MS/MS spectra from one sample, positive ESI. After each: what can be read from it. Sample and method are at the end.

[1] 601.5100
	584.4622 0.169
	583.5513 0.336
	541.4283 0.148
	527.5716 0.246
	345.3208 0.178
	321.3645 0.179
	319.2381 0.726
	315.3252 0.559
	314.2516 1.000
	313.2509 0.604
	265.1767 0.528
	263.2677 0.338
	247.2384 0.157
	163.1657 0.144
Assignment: No formula scored well. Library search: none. Eluted at 2399 s.

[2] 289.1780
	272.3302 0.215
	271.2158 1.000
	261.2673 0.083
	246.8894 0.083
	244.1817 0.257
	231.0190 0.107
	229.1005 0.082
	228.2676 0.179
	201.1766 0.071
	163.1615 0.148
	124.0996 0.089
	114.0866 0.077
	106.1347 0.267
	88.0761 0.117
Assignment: Ion formula probably C18H25O3+. This scan alone may not settle the call. Some main peaks are unassigned, so the spectrum may be mixed. Eluted at 2425 s.

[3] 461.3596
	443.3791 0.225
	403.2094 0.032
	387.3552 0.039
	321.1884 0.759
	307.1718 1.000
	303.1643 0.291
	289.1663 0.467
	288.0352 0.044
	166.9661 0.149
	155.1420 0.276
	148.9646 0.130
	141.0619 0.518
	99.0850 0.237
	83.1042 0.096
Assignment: The ion is C29H49O4+. This scan alone may not settle the call. Some main peaks are unassigned, so the spectrum may be mixed. Eluted at 2407 s.

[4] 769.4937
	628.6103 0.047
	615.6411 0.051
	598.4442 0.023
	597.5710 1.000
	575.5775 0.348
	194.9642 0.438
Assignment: Ion formula probably C40H75NaO10P+. Another ion of the same compound would help confirm this. Some main peaks are unassigned, so the spectrum may be mixed. Eluted at 2382 s.

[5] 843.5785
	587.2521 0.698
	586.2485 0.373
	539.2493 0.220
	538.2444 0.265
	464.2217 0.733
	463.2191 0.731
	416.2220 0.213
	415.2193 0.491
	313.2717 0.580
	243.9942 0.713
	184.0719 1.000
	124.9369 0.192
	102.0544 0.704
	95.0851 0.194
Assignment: Small ions: 102.0544 C4H8NO2+, 95.0851 C7H11+. No formula scored well. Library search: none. Eluted at 2400 s.

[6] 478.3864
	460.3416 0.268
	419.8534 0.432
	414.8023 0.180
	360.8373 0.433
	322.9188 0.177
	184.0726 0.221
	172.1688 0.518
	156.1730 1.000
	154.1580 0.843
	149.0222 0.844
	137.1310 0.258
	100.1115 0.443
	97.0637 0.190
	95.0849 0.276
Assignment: Fragment formulas: 156.1730 C10H22N+, 149.0222 C8H5O3+. Ion formula probably C29H52NO4+. Eluted at 2428 s.

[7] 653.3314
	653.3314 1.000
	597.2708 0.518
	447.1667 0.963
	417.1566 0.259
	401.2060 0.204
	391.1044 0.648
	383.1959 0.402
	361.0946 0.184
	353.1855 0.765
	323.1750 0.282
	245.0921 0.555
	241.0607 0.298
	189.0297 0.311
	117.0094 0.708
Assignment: Mass differences fit C4H8 to 597.2708. Assigned ions: 447.1667 C20H33O7P2+, 353.1855 C19H30O4P+. Ion formula probably C34H55O8P2+. Eluted at 2401 s.

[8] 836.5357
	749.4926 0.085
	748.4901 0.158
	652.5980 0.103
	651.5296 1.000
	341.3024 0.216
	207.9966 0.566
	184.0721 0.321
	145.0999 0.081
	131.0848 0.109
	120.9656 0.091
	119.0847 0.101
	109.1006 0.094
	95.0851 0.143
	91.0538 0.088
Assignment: Main product ions: 748.4901 C42H71NO8P+, 341.3024 C21H41O3+, 184.0721 C5H15NO4P+. A weak lead: PS 40:6, C46H78NO10P, [M+H]+. Eluted at 2389 s.

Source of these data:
Sample origin: Mus musculus
Acquired on: LTQ Orbitrap Velos
This injection: material: lung; time: 2 days; method: lipidomics LC-MS/MS positive mode, LTQ Orbitrap Velos; treatment: mock infection (PBS)
Data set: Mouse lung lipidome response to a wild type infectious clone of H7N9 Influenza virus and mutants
Tags: omics, lipidomics, H7N9
